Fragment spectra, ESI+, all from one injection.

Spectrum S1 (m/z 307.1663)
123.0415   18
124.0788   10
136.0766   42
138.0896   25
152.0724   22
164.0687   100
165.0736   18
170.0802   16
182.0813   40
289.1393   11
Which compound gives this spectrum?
Best ion formula, uncertain: C16H23N2O4+. A better scan would help confirm this. Much of the strong signal is not assigned to this ion. tR 2.6 min.

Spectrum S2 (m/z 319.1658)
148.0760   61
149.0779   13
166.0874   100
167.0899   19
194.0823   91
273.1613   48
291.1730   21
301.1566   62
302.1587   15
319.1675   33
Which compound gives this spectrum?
The ion is C17H23N2O4+. A better scan would help confirm this. tR 2.8 min.

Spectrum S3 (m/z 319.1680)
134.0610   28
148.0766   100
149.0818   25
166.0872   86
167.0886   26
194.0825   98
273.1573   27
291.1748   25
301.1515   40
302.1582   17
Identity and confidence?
Small ions: 166.0872 C9H12NO2+. tR 2.8 min.

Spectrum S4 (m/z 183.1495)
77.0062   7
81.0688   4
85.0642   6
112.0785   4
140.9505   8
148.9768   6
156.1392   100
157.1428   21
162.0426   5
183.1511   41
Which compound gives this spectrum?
Likely formula C10H18N2O ([M+H]+, ion C10H19N2O+). A better scan would help confirm this. (p = 0.91). tR 2.8 min.
Assigned peaks: 81.0688 C6H9+; 85.0642 C5H9O+ (C5H10N2 lost); 156.1392 C9H18NO+ (HCN lost); 183.1511 C10H19N2O+ (precursor)

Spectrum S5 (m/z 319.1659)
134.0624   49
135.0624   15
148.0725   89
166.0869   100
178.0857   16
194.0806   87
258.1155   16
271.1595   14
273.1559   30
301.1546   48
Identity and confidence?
Likely formula C17H22N2O4 ([M+H]+, ion C17H23N2O4+). A better scan would help confirm this. (p = 0.76). tR 2.8 min.
Chance of each structure for C17H22N2O4 [M+H]+: CCc1c(Cc2[nH]c(C(=O)O)c(C)c2CC)[nH]c(C(=O)O)c1C 0.14; something else 0.86
Assigned peaks: 166.0869 C9H12NO2+; 178.0857 C10H12NO2+; 194.0806 C10H12NO3+; 301.1546 C17H21N2O3+ (H2O lost)

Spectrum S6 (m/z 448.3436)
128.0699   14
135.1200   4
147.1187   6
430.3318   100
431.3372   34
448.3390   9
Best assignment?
The ion is C27H46NO4+. Class: Steroids and steroid derivatives. A better scan would help confirm this. (p = 0.97). tR 2.9 min.
Assigned peaks: 128.0699 C6H10NO2+; 430.3318 C27H44NO3+ (H2O lost); 448.3390 C27H46NO4+ (precursor)

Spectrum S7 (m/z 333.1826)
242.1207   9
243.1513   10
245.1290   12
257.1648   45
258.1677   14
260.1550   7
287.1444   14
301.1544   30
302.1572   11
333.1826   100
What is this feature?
Neutral losses: CH4O to 301.1544. tR 3.0 min.

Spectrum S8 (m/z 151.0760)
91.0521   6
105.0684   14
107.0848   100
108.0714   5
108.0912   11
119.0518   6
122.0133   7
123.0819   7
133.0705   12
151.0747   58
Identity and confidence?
Likely formula C9H10O2 ([M+H]+, ion C9H11O2+). A better scan would help confirm this. (p = 0.93). tR 3.1 min.
Chance of each structure for C9H10O2 [M+H]+: 3,4-Dimethylbenzoic acid, Cc1ccc(C(=O)O)cc1C 0.09; 3,5-dimethylbenzoic acid, Cc1cc(C)cc(C(=O)O)c1 0.05; something else 0.86
Assigned peaks: 107.0848 C8H11+ (CO2 lost); 151.0747 C9H11O2+ (precursor)
